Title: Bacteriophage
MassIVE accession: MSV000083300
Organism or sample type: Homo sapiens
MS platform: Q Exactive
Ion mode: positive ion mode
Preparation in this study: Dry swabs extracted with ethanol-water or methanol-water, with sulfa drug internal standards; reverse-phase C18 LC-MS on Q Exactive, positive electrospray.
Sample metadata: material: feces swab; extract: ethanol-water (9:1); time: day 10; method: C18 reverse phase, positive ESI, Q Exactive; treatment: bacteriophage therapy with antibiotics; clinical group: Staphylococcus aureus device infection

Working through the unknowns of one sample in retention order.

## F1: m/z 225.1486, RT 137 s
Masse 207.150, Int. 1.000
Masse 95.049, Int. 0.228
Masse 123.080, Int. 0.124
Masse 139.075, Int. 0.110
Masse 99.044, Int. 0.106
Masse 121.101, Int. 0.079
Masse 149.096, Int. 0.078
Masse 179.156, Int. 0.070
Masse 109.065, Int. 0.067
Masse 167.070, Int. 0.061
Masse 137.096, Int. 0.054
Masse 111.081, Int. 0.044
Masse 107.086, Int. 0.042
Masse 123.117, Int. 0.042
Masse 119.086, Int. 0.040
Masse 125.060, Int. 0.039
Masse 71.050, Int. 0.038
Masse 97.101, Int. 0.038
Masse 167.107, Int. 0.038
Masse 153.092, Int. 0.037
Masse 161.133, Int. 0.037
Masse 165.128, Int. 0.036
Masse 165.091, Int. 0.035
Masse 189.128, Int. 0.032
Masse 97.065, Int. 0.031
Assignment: C13H21O3+; most likely C13H20O3 as [M+H]+. No structure assigned.

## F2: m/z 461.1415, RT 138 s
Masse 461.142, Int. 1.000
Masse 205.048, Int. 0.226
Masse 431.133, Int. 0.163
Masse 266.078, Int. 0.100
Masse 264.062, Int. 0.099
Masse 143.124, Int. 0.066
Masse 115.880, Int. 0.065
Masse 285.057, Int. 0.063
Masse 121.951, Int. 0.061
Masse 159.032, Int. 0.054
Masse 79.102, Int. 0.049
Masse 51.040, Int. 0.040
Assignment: The ion is C21H26NaO10+. This scan alone may not settle the call.

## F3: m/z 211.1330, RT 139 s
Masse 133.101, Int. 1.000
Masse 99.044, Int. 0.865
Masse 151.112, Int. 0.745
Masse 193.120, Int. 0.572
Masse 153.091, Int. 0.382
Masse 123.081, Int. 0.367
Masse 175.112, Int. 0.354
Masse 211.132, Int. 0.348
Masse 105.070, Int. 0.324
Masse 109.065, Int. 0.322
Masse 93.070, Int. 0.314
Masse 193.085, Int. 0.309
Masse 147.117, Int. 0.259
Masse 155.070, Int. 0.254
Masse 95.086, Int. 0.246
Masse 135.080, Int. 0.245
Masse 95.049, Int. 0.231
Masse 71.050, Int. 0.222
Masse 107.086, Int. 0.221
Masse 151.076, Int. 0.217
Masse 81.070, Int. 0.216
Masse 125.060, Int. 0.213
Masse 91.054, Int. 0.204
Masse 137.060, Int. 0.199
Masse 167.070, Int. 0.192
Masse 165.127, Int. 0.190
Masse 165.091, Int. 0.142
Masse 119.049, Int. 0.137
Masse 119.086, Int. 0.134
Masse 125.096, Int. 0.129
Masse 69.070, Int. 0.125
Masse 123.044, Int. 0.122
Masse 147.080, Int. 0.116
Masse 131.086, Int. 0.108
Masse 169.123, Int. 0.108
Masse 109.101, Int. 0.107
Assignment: Likely Jasmonic acid, CCC=CCC1C(=O)CCC1CC(=O)O (C12H18O3, [M+H]+).
Ranked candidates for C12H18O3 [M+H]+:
  Jasmonic acid, CCC=CCC1C(=O)CCC1CC(=O)O: 0.78
  something else: 0.22
Peak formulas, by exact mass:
  m/z 211.132 C12H19O3+ precursor
  m/z 175.112 C12H15O+ (2 H2O lost)
  m/z 169.123 C10H17O2+ (C2H2O lost)
  m/z 167.070 C9H11O3+ (C3H8 lost)
  m/z 165.127 C11H17O+ (CH2O2 lost)
  m/z 165.091 C10H13O2+ (C2H6O lost)
  m/z 155.070 C8H11O3+ (piece *CC1C(=O)CCC1CC(=O)O)
  m/z 153.091 C9H13O2+ (C3H6O lost)
  m/z 151.112 C10H15O+ (piece *C1CCC(=O)C1CC=CCC)
  m/z 151.076 C9H11O2+ (C3H8O lost)
  m/z 147.117 C11H15+ (CH2O2 + H2O lost)
  m/z 147.080 C10H11O+ (C2H8O2 lost)
  m/z 137.060 C8H9O2+ (C4H10O lost)
  m/z 135.080 C9H11O+ (C3H8O2 lost)
  m/z 133.101 C10H13+ (C2H6O3 lost)
  m/z 131.086 C10H11+ (C2H8O3 lost)
  m/z 125.096 C8H13O+ (C4H6O2 lost)
  m/z 125.060 C7H9O2+ (C5H10O lost)
  m/z 123.081 C8H11O+ (C4H8O2 lost)
  m/z 123.044 C7H7O2+ (C5H12O lost)
  m/z 119.086 C9H11+ (C3H8O3 lost)
  m/z 109.101 C8H13+
  m/z 109.065 C7H9O+
  m/z 107.086 C8H11+
  m/z 105.070 C8H9+
  m/z 99.044 C5H7O2+
  m/z 95.086 C7H11+
  m/z 95.049 C6H7O+
  m/z 93.070 C7H9+
  m/z 91.054 C7H7+
  m/z 81.070 C6H9+
  m/z 71.050 C4H7O+
  m/z 69.070 C5H9+ (piece *CC=CCC)
